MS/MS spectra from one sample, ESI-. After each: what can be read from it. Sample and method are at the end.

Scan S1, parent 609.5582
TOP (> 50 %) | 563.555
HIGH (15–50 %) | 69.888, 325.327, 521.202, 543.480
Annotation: Best ion formula, uncertain: C37H73N2O4-. Some main peaks are unassigned, so the spectrum may be mixed. tR 13.3 min. Collision energy 40.

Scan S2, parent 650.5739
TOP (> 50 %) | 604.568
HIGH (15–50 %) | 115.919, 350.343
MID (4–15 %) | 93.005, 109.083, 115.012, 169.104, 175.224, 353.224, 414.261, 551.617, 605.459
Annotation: Best ion formula, uncertain: C40H76NO5-. This scan alone may not settle the call. Estimated probability 0.85. tR 13.3 min. Collision energy 40.

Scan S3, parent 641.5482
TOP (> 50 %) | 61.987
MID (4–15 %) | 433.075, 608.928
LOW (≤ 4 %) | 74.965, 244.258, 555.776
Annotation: Reads as inorganic or metal-containing ion. Estimated probability 0.65. tR 13.3 min. Collision energy 40.

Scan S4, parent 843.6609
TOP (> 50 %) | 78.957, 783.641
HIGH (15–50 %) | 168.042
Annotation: Composition C47H92N2O8P-; not identified further. Some main peaks are unassigned, so the spectrum may be mixed. tR 13.3 min. Collision energy 40.

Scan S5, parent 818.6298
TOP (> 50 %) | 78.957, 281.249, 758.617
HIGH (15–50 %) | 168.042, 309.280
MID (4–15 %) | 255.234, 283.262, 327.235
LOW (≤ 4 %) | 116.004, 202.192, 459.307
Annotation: Composition C45H89NO9P-; not identified further. tR 13.3 min. Collision energy 40.

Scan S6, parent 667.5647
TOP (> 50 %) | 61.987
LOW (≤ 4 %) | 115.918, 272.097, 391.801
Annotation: Reads as inorganic or metal-containing ion. Estimated probability 0.65. tR 13.4 min. Collision energy 40.

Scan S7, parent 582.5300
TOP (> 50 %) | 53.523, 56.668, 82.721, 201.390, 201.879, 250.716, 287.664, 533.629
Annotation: Best ion formula, uncertain: C35H69N2O4-. What was isolated is the M+1 isotope of that ion. tR 13.5 min. Collision energy 40.

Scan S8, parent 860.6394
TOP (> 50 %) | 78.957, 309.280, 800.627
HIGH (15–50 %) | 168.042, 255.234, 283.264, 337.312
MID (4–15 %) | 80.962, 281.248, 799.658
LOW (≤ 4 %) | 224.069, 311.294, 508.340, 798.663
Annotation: Composition C47H91NO10P-; not identified further. tR 13.5 min. Collision energy 40.

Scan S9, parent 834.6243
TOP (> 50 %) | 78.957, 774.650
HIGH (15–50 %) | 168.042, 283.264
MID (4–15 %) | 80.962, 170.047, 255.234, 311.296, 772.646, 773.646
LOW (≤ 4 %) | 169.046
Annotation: Best ion formula, uncertain: C45H89NO10P-. The spectrum may be mixed. tR 13.5 min. Collision energy 40.

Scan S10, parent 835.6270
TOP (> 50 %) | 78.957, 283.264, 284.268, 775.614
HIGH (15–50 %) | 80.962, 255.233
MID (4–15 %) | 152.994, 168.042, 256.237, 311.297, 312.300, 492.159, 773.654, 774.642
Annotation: Best ion formula, uncertain: C45H89NO10P-. What was isolated is the M+1 isotope of that ion. tR 13.5 min. Collision energy 40.

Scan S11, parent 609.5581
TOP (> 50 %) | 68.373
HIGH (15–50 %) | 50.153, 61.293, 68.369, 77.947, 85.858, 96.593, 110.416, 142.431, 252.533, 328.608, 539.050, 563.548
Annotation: Best ion formula, uncertain: C37H73N2O4-. Some main peaks are unassigned, so the spectrum may be mixed. tR 13.5 min. Collision energy 40.

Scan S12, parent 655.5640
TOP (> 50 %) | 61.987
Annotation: Best ion formula, uncertain: C38H75N2O6-. Another ion of the same compound would help confirm this. Some main peaks are unassigned, so the spectrum may be mixed. tR 13.6 min. Collision energy 40.

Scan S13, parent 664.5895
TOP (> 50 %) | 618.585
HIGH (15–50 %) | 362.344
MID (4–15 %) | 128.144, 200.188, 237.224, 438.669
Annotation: Composition C41H78NO5-; not identified further. This scan alone may not settle the call. tR 13.6 min. Collision energy 40.

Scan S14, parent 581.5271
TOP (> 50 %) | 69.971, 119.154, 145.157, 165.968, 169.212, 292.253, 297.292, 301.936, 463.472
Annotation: Best ion formula, uncertain: C35H69N2O4-. Some main peaks are unassigned, so the spectrum may be mixed. tR 13.7 min. Collision energy 40.

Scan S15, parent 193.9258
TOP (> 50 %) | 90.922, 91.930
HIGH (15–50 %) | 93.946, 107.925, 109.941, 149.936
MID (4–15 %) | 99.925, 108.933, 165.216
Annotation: Reads as inorganic or metal-containing ion. Estimated probability 0.80. tR 13.7 min. Collision energy 40.

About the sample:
Organism: Mus musculus
Instrument: Thermo Q Exactive Plus Orbitrap
Time: 2 weeks post-surgery
Treatment: sham surgery (control)
Method: negative ion mode, reversed phase C18
Material: heart
Genotype: Fgf21 floxed control (wild type)
This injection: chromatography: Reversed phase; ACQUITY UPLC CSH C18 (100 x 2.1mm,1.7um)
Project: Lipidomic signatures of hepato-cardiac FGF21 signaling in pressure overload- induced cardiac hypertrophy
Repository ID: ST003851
